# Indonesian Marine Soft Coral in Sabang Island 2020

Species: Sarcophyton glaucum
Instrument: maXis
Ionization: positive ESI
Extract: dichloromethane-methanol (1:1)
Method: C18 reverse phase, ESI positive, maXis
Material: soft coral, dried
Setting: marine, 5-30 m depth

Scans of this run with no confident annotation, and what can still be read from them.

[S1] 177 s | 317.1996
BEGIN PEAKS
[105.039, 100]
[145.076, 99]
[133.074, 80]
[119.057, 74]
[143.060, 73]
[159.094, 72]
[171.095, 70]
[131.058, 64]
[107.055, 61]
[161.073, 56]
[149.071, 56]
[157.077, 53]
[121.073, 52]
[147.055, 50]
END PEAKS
By mass alone: 145.076 C9H9N2+.

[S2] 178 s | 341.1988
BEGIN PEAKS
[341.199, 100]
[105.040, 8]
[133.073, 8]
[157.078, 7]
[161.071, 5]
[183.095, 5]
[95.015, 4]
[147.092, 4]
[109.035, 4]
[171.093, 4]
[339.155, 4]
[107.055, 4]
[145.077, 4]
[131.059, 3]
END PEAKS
Unassigned.

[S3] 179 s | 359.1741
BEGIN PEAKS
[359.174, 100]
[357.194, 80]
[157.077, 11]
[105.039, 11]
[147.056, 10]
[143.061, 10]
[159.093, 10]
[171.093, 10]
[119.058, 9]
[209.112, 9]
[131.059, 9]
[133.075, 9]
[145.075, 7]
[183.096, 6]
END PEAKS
By mass alone: 157.077 C10H9N2+.

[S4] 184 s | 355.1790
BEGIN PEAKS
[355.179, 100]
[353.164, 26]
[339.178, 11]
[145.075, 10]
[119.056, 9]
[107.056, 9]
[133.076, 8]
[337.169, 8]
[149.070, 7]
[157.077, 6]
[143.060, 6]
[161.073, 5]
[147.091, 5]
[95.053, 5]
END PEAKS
By mass alone: 143.060 C9H7N2+.

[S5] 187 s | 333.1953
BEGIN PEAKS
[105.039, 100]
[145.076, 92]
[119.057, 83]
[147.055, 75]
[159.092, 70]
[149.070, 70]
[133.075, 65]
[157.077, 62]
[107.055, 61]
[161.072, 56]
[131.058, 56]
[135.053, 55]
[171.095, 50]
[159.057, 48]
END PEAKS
By mass alone: 145.076 C9H9N2+.

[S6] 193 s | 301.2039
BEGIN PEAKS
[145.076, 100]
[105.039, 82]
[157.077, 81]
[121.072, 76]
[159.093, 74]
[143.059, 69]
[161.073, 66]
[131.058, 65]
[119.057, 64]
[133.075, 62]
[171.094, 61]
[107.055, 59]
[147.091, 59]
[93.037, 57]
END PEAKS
By mass alone: 145.076 C9H9N2+.

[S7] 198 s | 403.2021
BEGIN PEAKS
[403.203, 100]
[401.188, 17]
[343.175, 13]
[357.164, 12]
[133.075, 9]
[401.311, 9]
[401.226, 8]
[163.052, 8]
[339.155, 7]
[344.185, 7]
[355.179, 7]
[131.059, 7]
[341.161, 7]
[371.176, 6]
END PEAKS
Best ion formula, uncertain: C25H27N2O3+.

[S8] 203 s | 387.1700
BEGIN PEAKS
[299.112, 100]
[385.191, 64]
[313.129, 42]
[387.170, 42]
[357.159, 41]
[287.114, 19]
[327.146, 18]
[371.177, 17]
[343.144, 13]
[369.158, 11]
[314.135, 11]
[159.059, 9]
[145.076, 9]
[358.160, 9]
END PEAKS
Neutral losses: H2O to 369.158, CH2O to 357.159. By mass alone: 145.076 C9H9N2+.

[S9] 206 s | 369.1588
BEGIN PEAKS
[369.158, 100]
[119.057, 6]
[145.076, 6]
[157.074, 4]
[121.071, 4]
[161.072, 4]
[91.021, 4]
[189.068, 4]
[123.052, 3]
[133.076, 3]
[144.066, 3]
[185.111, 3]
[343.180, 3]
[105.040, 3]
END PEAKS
By mass alone: 145.076 C9H9N2+, 144.066 C6H10NO3+.

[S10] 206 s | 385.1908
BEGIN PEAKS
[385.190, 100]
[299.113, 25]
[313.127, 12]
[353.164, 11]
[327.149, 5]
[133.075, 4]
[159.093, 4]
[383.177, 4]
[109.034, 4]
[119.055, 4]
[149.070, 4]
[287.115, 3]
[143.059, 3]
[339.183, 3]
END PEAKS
Neutral losses: CH4O to 353.164.

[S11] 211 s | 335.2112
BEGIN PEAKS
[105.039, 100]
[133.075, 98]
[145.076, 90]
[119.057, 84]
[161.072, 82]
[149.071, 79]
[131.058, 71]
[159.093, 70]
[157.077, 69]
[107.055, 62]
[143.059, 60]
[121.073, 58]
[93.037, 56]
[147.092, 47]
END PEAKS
By mass alone: 145.076 C9H9N2+.

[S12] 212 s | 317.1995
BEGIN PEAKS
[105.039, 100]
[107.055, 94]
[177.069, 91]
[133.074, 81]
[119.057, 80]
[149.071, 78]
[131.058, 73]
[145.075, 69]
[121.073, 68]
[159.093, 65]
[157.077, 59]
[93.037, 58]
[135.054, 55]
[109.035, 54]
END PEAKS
Unknown.

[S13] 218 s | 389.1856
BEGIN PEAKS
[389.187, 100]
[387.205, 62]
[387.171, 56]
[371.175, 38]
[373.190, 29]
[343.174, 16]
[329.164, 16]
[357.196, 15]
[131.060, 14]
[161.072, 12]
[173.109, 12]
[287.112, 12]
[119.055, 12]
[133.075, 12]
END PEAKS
Neutral losses: H2O to 371.175, C2H4O2 to 329.164.

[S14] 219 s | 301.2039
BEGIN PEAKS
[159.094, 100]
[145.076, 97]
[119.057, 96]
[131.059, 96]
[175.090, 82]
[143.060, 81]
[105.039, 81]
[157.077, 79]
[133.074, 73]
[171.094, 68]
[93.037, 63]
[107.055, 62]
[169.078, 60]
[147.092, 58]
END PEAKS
By mass alone: 145.076 C9H9N2+.

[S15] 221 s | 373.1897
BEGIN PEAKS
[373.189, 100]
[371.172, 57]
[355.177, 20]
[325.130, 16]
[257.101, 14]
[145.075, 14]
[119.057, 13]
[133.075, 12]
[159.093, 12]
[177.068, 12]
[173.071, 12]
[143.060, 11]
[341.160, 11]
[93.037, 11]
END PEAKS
Tentative formulas, best first: C17H30N2O5P+ (score 0.12, explains 59%). Neutral losses: H2O to 355.177. By mass alone: 143.060 C9H7N2+.

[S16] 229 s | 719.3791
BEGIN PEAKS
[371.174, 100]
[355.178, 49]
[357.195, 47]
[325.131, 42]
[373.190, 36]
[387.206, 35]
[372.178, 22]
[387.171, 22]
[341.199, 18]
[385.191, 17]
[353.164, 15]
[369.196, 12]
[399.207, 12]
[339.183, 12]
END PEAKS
Tentative formulas, best first: C34H59N2O12S+ (score 0.21, explains 100%).

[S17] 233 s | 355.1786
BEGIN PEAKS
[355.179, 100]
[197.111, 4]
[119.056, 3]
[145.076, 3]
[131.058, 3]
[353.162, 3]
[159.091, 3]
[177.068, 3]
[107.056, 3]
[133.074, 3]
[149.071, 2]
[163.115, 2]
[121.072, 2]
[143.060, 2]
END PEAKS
By mass alone: 145.076 C9H9N2+.

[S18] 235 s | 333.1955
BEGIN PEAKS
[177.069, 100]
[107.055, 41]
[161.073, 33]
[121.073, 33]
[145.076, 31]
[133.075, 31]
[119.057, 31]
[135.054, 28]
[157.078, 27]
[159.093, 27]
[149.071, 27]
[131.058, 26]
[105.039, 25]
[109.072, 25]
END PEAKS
By mass alone: 145.076 C9H9N2+.

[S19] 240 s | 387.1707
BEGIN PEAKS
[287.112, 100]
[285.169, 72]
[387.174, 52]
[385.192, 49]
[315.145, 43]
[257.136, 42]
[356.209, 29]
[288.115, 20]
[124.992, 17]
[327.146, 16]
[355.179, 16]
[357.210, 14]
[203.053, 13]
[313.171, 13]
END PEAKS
Probably not a sample metabolite as such: calcium adduct ion, CaC18H30NO4Na+.

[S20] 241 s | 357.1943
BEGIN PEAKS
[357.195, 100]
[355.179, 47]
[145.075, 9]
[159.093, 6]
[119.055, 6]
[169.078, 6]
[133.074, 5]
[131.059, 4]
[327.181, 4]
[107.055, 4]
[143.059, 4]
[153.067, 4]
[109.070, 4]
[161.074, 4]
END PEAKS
Tentative formulas, best first: C17H30N2O4P+ (score 0.20, explains 19%).

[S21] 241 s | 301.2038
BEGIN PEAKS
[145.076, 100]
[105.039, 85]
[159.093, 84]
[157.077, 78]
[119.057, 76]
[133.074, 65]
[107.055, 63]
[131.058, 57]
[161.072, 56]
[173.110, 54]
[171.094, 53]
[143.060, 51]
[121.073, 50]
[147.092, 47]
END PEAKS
By mass alone: 145.076 C9H9N2+.

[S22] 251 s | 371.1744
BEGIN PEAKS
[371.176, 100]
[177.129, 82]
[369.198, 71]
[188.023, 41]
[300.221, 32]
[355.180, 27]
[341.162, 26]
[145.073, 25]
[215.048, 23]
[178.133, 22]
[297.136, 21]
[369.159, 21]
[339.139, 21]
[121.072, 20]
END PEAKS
Unknown.

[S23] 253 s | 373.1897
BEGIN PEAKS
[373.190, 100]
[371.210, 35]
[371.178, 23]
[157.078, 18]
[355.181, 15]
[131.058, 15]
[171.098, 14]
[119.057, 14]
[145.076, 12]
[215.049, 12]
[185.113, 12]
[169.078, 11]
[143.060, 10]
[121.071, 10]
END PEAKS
By mass alone: 145.076 C9H9N2+.

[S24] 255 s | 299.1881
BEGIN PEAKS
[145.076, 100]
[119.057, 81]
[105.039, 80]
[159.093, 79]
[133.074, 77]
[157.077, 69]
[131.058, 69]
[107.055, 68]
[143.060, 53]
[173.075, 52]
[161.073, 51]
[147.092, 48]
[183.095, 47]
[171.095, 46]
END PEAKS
By mass alone: 157.077 C10H9N2+, 145.076 C9H9N2+.

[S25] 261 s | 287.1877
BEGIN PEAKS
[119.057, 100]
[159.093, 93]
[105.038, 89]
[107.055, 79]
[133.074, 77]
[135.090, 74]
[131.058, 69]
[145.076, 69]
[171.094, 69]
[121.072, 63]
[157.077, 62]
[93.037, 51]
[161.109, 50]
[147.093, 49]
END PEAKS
By mass alone: 145.076 C9H9N2+.

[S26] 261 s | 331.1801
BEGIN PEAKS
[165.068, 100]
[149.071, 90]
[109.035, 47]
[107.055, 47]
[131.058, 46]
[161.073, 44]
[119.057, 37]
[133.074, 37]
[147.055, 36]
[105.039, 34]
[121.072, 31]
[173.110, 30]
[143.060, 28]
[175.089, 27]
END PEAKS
By mass alone: 143.060 C9H7N2+.

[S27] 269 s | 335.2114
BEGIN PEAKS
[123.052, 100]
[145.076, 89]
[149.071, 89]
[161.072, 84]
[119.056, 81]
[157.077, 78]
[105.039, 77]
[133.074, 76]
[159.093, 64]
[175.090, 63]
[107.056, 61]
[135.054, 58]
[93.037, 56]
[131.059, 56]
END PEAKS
By mass alone: 145.076 C9H9N2+.

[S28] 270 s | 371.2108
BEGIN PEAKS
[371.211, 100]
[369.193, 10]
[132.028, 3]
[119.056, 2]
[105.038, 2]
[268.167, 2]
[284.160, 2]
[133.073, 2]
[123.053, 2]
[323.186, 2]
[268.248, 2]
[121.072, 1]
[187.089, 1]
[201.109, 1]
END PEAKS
No annotation.

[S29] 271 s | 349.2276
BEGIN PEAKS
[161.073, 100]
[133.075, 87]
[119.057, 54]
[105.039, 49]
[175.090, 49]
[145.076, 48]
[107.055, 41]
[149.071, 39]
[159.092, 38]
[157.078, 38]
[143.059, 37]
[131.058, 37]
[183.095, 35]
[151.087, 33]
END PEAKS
By mass alone: 145.076 C9H9N2+.
